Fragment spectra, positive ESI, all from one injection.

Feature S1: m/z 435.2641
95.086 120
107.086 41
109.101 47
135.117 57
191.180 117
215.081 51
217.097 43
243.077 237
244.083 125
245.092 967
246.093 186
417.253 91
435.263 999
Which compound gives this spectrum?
C27H35N2O3+; most likely C27H34N2O3 as [M+H]+. No structure assigned. It comes off at 12.6 min.
Annotated peaks: 95.086 = C7H11+; 107.086 = C8H11+; 109.101 = C8H13+; 215.081 = C12H11N2O2+; 217.097 = C12H13N2O2+; 243.077 = C13H11N2O3+; 245.092 = C13H13N2O3+; 417.253 = C27H33N2O2+ loss of H2O; 435.263 = precursor

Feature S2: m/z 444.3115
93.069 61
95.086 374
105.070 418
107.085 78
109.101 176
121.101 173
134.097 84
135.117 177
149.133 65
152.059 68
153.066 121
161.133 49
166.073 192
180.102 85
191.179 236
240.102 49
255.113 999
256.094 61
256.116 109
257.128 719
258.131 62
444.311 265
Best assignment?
Tentative composition C25H43NNaO4+. Another ion of the same compound would help confirm this. Much of the strong signal is not assigned to this ion. It comes off at 12.6 min.

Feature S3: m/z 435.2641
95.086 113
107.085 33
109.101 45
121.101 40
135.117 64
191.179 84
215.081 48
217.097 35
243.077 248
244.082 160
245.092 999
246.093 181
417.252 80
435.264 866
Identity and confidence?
C27H35N2O3+; most likely C27H34N2O3 as [M+H]+. No structure assigned. It comes off at 12.6 min.
Annotated peaks: 95.086 = C7H11+; 109.101 = C8H13+; 215.081 = C12H11N2O2+; 243.077 = C13H11N2O3+; 245.092 = C13H13N2O3+; 417.252 = C27H33N2O2+ loss of H2O; 435.264 = precursor

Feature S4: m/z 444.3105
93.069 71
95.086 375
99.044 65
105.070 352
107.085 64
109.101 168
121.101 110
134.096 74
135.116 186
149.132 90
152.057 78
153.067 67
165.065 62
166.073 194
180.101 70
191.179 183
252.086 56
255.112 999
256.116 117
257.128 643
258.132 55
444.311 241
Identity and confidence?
Tentative composition C25H43NNaO4+. Another ion of the same compound would help confirm this. Much of the strong signal is not assigned to this ion. It comes off at 12.7 min.

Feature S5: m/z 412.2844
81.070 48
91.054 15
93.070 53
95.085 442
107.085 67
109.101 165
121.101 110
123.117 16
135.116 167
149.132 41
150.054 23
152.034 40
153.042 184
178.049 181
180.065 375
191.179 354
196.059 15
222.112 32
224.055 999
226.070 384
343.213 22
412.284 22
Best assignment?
Tentative composition C26H38NO3+. It comes off at 12.7 min.
Chance of each structure for C26H37NO3 [M+H]+: CC1=CCCC2C1(C)CCC(C)C2(C)CC1=C(O)C(NC2CCCC2)=CC(=O)C1=O (in silico), p=0.19; none of these, p=0.81
Annotated peaks: 81.070 = C6H9+; 93.070 = C7H9+; 95.085 = C7H11+; 107.085 = C8H11+; 109.101 = C8H13+; 149.132 = C11H17+; 178.049 = C9H8NO3+; 180.065 = C9H10NO3+; 412.284 = precursor

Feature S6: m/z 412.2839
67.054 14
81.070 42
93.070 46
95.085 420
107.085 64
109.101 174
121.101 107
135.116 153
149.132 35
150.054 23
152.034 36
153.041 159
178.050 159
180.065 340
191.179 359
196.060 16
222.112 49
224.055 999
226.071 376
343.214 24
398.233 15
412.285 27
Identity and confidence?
Tentative composition C26H38NO3+. It comes off at 12.7 min.
Chance of each structure for C26H37NO3 [M+H]+: CC1=CCCC2C1(C)CCC(C)C2(C)CC1=C(O)C(NC2CCCC2)=CC(=O)C1=O (in silico), p=0.19; none of these, p=0.81
Annotated peaks: 81.070 = C6H9+; 93.070 = C7H9+; 95.085 = C7H11+; 107.085 = C8H11+; 109.101 = C8H13+; 178.050 = C9H8NO3+; 180.065 = C9H10NO3+; 222.112 = C12H16NO3+; 412.285 = precursor

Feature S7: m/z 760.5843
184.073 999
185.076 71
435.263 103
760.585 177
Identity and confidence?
C42H83NO8P+; most likely C42H82NO8P as [M+H]+. No structure assigned. Likely class: Glycerophospholipids. It comes off at 12.7 min.
Annotated peaks: 184.073 = C5H15NO4P+; 760.585 = precursor

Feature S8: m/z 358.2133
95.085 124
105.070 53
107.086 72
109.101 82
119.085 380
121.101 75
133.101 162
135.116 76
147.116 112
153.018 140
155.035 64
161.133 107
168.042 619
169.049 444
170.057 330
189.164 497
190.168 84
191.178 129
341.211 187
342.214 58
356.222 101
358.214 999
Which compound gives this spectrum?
C23H29NNaO+; most likely C23H29NO as [M+Na]+. No structure assigned. Another ion of the same compound would help confirm this. It comes off at 12.8 min.
Annotated peaks: 95.085 = C7H11+; 105.070 = C8H9+; 107.086 = C8H11+; 109.101 = C8H13+; 119.085 = C9H11+; 133.101 = C10H13+; 147.116 = C11H15+; 161.133 = C12H17+; 168.042 = C9H7NNaO+; 170.057 = C9H9NNaO+; 189.164 = C14H21+; 358.214 = precursor

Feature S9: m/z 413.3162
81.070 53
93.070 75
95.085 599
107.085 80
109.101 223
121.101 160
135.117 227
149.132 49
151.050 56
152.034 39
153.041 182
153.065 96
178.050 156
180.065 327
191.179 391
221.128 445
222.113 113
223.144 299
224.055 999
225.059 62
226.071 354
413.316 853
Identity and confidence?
Tentative composition C26H41N2O2+. It comes off at 12.8 min.
Annotated peaks: 81.070 = C6H9+; 93.070 = C7H9+; 95.085 = C7H11+; 107.085 = C8H11+; 109.101 = C8H13+; 149.132 = C11H17+; 151.050 = C7H7N2O2+; 153.065 = C7H9N2O2+; 221.128 = C12H17N2O2+; 223.144 = C12H19N2O2+; 413.316 = precursor

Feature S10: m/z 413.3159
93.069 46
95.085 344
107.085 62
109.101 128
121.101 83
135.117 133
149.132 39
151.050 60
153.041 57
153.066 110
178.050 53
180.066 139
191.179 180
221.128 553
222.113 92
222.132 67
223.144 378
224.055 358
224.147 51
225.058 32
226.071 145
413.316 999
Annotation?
[M+H]+ of C26H40N2O2; a weak lead is C=C1CCCC2C1(C)CCC(C)C2(C)CC1=C(O)C(N)=CC(=NCC(C)CC)C1=O or something close to it. It comes off at 12.8 min.
Chance of each structure for C26H40N2O2 [M+H]+: C=C1CCCC2C1(C)CCC(C)C2(C)CC1=C(O)C(N)=CC(=NCC(C)CC)C1=O, p=0.18; C=C1CCCC2C1(C)CCC(C)C2(C)CC1=C(O)C(N)=CC(=NCCC(C)C)C1=O, p=0.17; none of these, p=0.65
Annotated peaks: 93.069 = C7H9+; 95.085 = C7H11+; 107.085 = C8H11+; 109.101 = C8H13+; 149.132 = C11H17+; 151.050 = C7H7N2O2+; 153.066 = C7H9N2O2+; 221.128 = C12H17N2O2+; 223.144 = C12H19N2O2+; 413.316 = precursor

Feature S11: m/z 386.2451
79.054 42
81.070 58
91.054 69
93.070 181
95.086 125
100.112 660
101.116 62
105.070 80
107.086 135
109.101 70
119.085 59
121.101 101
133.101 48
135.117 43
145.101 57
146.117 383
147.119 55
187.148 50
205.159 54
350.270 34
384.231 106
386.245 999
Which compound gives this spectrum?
Tentative composition C25H33NNaO+. Another ion of the same compound would help confirm this. It comes off at 13.0 min.
Annotated peaks: 79.054 = C6H7+; 81.070 = C6H9+; 91.054 = C7H7+; 93.070 = C7H9+; 95.086 = C7H11+; 100.112 = C6H14N+; 105.070 = C8H9+; 107.086 = C8H11+; 109.101 = C8H13+; 119.085 = C9H11+; 133.101 = C10H13+; 145.101 = C11H13+; 187.148 = C14H19+; 205.159 = C14H21O+; 386.245 = precursor

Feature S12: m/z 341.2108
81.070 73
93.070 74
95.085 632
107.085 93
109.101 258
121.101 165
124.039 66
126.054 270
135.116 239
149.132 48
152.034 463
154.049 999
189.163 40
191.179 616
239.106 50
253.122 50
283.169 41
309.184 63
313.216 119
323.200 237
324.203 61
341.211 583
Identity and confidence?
Tentative composition C22H29O3+. It comes off at 13.0 min.
Annotated peaks: 81.070 = C6H9+; 93.070 = C7H9+; 95.085 = C7H11+; 107.085 = C8H11+; 109.101 = C8H13+; 149.132 = C11H17+; 189.163 = C14H21+; 239.106 = C16H15O2+; 253.122 = C17H17O2+ loss of C5H12O; 283.169 = C19H23O2+ loss of C3H6O; 309.184 = C21H25O2+ loss of CH4O; 313.216 = C21H29O2+ loss of CO; 323.200 = C22H27O2+ loss of H2O; 341.211 = precursor

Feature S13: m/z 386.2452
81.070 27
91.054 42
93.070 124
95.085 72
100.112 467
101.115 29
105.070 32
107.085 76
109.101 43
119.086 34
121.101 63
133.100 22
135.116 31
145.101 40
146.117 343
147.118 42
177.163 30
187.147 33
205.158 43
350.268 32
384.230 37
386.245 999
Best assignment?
Small ions: 145.101 C11H13+, 119.086 C9H11+, 109.101 C8H13+, 107.085 C8H11+, 105.070 C8H9+, 100.112 C6H14N+, 95.085 C7H11+, 93.070 C7H9+, 91.054 C7H7+, 81.070 C6H9+. Tentative formulas, best first: C20H37NO4P+, score 0.17. It comes off at 13.0 min.

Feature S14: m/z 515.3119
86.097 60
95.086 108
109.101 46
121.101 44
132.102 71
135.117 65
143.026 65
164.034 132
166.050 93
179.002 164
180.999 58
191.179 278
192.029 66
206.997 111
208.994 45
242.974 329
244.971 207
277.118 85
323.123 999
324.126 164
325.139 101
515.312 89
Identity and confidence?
Small ions: 95.086 C7H11+, 86.097 C5H12N+. It comes off at 13.0 min.

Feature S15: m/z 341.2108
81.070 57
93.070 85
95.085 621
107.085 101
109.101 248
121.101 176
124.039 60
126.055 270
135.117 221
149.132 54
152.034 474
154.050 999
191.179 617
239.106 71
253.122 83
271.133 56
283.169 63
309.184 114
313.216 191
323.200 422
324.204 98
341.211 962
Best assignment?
Tentative composition C22H29O3+. It comes off at 13.0 min.
Annotated peaks: 81.070 = C6H9+; 93.070 = C7H9+; 95.085 = C7H11+; 107.085 = C8H11+; 109.101 = C8H13+; 149.132 = C11H17+; 239.106 = C16H15O2+; 253.122 = C17H17O2+ loss of C5H12O; 271.133 = C17H19O3+ loss of C5H10; 283.169 = C19H23O2+ loss of C3H6O; 309.184 = C21H25O2+ loss of CH4O; 313.216 = C21H29O2+ loss of CO; 323.200 = C22H27O2+ loss of H2O; 341.211 = precursor

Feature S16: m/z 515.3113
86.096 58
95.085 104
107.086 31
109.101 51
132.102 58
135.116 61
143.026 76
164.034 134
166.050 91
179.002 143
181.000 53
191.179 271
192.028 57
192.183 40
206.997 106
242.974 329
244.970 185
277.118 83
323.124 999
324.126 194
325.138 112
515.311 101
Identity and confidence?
Small ions: 109.101 C8H13+, 95.085 C7H11+, 86.096 C5H12N+. It comes off at 13.1 min.

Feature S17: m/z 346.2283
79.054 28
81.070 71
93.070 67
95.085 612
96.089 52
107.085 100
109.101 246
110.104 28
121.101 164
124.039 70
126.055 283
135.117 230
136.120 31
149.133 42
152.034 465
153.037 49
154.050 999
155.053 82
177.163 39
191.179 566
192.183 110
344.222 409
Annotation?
Small ions: 109.101 C8H13+, 107.085 C8H11+, 95.085 C7H11+, 93.070 C7H9+, 81.070 C6H9+. It comes off at 13.1 min.

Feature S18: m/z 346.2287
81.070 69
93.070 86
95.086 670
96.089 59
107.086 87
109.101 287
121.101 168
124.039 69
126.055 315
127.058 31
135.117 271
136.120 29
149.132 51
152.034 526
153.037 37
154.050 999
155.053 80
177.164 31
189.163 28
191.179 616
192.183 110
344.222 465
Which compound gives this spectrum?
Small ions: 149.132 C11H17+, 109.101 C8H13+, 107.086 C8H11+, 95.086 C7H11+, 93.070 C7H9+, 81.070 C6H9+. It comes off at 13.2 min.

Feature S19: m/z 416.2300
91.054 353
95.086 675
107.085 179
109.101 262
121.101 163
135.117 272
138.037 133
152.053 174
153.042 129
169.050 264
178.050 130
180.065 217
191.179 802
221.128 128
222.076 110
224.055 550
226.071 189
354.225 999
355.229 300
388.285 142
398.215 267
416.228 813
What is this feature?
Small ions: 109.101 C8H13+, 107.085 C8H11+, 95.086 C7H11+, 91.054 C7H7+. Possible markers: 91.054 (benzyl or tropylium). It comes off at 13.2 min.

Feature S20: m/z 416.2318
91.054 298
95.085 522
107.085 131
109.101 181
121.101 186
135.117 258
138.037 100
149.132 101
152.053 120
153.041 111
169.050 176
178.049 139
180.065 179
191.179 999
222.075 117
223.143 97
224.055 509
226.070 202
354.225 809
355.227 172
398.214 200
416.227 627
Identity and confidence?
Small ions: 109.101 C8H13+, 107.085 C8H11+, 95.085 C7H11+, 91.054 C7H7+. Possible markers: 91.054 (benzyl or tropylium). It comes off at 13.2 min.

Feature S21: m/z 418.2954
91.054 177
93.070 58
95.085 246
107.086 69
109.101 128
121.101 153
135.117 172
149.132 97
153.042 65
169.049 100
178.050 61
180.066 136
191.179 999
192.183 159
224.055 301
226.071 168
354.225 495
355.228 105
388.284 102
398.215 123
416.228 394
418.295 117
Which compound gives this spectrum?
Tentative composition C25H40NO4+. It comes off at 13.3 min.
Annotated peaks: 91.054 = C7H7+; 93.070 = C7H9+; 95.085 = C7H11+; 107.086 = C8H11+; 109.101 = C8H13+; 149.132 = C11H17+; 169.049 = C8H9O4+; 178.050 = C9H8NO3+; 180.066 = C9H10NO3+; 388.284 = C24H38NO3+ loss of CH2O; 418.295 = precursor

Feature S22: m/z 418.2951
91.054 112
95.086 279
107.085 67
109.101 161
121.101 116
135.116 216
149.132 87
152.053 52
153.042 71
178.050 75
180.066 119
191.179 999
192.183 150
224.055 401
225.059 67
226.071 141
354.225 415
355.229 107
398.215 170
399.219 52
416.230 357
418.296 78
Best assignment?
Tentative composition C25H40NO4+. It comes off at 13.3 min.
Annotated peaks: 91.054 = C7H7+; 95.086 = C7H11+; 107.085 = C8H11+; 109.101 = C8H13+; 149.132 = C11H17+; 178.050 = C9H8NO3+; 180.066 = C9H10NO3+; 418.296 = precursor

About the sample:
Organism: Dactylospongia (sponge)
Preparation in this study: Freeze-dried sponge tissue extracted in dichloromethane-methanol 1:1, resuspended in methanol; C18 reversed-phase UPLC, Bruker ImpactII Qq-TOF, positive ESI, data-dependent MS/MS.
Extract: dichloromethane-methanol (1:1)
Setting: Solomon Islands
Method: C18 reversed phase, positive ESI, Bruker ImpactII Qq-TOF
Material: frozen sponge tissue
Study: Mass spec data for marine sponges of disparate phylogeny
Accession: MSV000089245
